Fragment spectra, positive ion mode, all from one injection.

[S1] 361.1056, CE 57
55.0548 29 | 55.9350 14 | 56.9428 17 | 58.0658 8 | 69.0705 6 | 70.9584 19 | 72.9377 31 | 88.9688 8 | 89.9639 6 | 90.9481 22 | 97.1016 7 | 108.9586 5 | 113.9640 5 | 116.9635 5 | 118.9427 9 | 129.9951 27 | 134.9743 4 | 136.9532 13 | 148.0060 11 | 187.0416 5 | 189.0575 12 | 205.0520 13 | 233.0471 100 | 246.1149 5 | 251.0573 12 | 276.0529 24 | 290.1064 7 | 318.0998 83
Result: Probably not a sample metabolite as such: iron adduct ion, FeC13H25N2O6+. Estimated probability 0.72. RT 0.4 min.

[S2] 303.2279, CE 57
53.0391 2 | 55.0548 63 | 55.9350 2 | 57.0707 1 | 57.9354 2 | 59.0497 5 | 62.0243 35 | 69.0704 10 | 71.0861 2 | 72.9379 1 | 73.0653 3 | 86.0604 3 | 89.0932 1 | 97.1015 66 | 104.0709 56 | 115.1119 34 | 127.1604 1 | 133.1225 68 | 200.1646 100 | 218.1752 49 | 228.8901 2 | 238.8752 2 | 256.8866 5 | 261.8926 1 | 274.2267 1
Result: Tentatively CCCC(C)(COC(=O)NC(C)C)COC(=O)NC(C)C (C15H30N2O4, [M+H]+). Class: Carboxylic acids and derivatives. Estimated probability 0.67. RT 0.4 min.
Structure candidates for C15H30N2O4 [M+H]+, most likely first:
  CCCC(C)(COC(=O)NC(C)C)COC(=O)NC(C)C, p=67%
  none of these, p=33%
Fragment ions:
  55.0548 = C4H7+
  59.0497 = C3H7O+
  62.0243 = CH4NO2+
  69.0704 = C5H9+
  97.1015 = C7H13+
  104.0709 = C4H10NO2+
  115.1119 = C7H15O+
  133.1225 = C7H17O2+
  200.1646 = C11H22NO2+
  218.1752 = C11H24NO3+ (C4H7NO lost)

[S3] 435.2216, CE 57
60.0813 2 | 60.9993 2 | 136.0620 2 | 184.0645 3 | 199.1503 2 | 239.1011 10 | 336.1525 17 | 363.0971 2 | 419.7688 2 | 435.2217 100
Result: The ion is C19H32N4NaO6+. Another ion of the same compound would help confirm this. RT 1.5 min.

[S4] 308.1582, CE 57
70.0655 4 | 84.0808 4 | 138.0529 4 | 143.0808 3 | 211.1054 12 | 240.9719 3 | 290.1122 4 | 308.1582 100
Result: C13H23N3NaO4+; most likely C13H23N3O4 as [M+Na]+. No structure assigned. Estimated probability 0.86. RT 2.6 min.
Fragment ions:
  70.0655 = C4H8N+
  84.0808 = C5H10N+
  138.0529 = C5H9NNaO2+
  211.1054 = C8H16N2NaO3+ (C5H7NO lost)
  308.1582 = C13H23N3NaO4+ (precursor)

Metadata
Instrument: Thermo Q Exactive HF hybrid Orbitrap
Dose: 20 µM
Treatment: Carisoprodol
Run type: medium control
Material: bacterial growth medium
Medium: Brain Heart Infusion
This injection: sample source: bacterial growth media
Project: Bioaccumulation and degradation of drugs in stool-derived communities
